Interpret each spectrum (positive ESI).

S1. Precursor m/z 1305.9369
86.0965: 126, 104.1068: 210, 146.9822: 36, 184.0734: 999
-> Low-mass fragments fit 104.1068 C5H14NO+, 86.0965 C5H12N+. Observed at 322 s.

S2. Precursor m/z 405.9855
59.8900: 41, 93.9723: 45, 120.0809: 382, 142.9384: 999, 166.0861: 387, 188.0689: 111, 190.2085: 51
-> Tentative formulas, best first: C11H15KNO9P2+ (score 0.09, explains 80%). Low-mass fragments fit 120.0809 C8H10N+. Observed at 30 s.

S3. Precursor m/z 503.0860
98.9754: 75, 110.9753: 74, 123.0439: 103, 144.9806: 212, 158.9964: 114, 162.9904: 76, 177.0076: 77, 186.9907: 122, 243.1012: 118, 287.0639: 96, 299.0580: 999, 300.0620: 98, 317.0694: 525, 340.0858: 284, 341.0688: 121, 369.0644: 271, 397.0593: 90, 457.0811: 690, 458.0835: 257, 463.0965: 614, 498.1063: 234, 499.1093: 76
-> Neutral losses: CH2O2 to 457.0811. Low-mass fragments fit 123.0439 C7H7O2+. Observed at 164 s.

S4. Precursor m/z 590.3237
86.0966: 148 "C5H12N+", 104.1070: 999 "C5H14NO+", 105.1103: 41, 146.9816: 122 "C2H5NaO4P+", 184.0734: 68, 531.2476: 224 "C27H41NaO7P+ loss of C3H9N", 532.2502: 75, 590.3227: 56 "precursor"
-> A weak lead: LPC 22:6, C30H50NO7P, [M+Na]+. Observed at 302 s.

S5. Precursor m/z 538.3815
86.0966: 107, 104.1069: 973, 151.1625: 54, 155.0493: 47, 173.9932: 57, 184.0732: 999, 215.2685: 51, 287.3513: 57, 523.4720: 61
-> Low-mass fragments fit 104.1069 C5H14NO+, 86.0966 C5H12N+. Observed at 335 s.

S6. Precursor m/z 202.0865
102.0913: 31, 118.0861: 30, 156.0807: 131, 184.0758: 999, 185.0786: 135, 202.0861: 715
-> Tentative formulas, best first: C12H12NO2+ (score 0.95, explains 55%). Top candidate: [M+H]+ of C12H11NO2. If C12H12NO2+: assigned ions: 184.0758 C12H10NO+, 156.0807 C11H10N+. Neutral losses: H2O to 184.0758, CH2O2 to 156.0807. Observed at 54 s.

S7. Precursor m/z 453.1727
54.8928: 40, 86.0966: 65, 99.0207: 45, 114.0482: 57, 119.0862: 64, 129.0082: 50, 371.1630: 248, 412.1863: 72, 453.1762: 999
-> Low-mass fragments fit 119.0862 C9H11+, 86.0966 C5H12N+. Observed at 285 s.

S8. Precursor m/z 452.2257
84.0809: 445 "C5H10N+", 105.9580: 44, 123.1168: 213 "C9H15+", 166.1588: 298 "C11H20N+", 166.1714: 45, 246.1282: 51 "C18H16N+", 298.2007: 999 "C16H28NO4+", 299.2043: 82, 345.1065: 51, 362.8973: 52, 452.2252: 293 "precursor"
-> Tentatively COC(=O)CCC(=O)OCCN1C(C)(C)CC(OC(=O)CCC(=O)OC)CC1(C)C (C21H35NO8, [M+Na]+). Observed at 152 s.
Chance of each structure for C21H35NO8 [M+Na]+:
  COC(=O)CCC(=O)OCCN1C(C)(C)CC(OC(=O)CCC(=O)OC)CC1(C)C, p=0.51
  something else, p=0.49

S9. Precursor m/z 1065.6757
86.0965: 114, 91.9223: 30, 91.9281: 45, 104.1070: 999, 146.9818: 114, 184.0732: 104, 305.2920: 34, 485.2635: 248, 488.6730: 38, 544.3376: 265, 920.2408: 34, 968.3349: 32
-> Low-mass fragments fit 104.1070 C5H14NO+, 86.0965 C5H12N+. Observed at 312 s.

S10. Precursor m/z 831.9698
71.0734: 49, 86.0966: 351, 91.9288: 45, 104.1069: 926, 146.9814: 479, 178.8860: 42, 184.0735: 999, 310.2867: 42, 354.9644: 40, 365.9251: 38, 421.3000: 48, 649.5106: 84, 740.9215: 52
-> Low-mass fragments fit 104.1069 C5H14NO+, 86.0966 C5H12N+. Observed at 304 s.

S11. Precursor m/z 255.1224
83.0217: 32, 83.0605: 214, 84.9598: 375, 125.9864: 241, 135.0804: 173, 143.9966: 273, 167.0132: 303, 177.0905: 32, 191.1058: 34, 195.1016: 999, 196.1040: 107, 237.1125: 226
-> Best ion formula, uncertain: C13H19O5+. Much of the strong signal is not assigned to this ion. Observed at 206 s.

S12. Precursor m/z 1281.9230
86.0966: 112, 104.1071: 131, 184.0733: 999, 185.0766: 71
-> Low-mass fragments fit 104.1071 C5H14NO+, 86.0966 C5H12N+. Observed at 310 s.

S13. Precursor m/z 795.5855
86.0964: 133 "C5H12N+", 146.9818: 101, 184.0734: 999 "C5H15NO4P+", 185.0768: 52
-> Likely the lipid PC 33:1;O2 (C41H80NO10P, [M+NH4]+). Observed at 315 s.

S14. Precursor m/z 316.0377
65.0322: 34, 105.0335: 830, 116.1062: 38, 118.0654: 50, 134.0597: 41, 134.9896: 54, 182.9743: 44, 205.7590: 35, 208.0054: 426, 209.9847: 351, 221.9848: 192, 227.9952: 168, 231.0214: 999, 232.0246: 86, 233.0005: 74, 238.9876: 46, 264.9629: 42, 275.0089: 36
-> Tentative formulas, best first: C14H10N3O4S+ (score 0.11, explains 72%). Observed at 86 s.

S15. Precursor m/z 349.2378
83.0606: 84, 86.0931: 72, 95.0856: 61 "C7H11+", 331.2266: 687 "C21H31O3+ loss of H2O", 349.2376: 999 "precursor"
-> Best ion formula, uncertain: C21H33O4+. Observed at 269 s.

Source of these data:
Species: Rattus norvegicus
Instrument: Q Exactive
Preparation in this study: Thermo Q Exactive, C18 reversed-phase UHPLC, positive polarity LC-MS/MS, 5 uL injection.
Material: plasma
Method: C18 RP-UHPLC, Q Exactive, positive mode
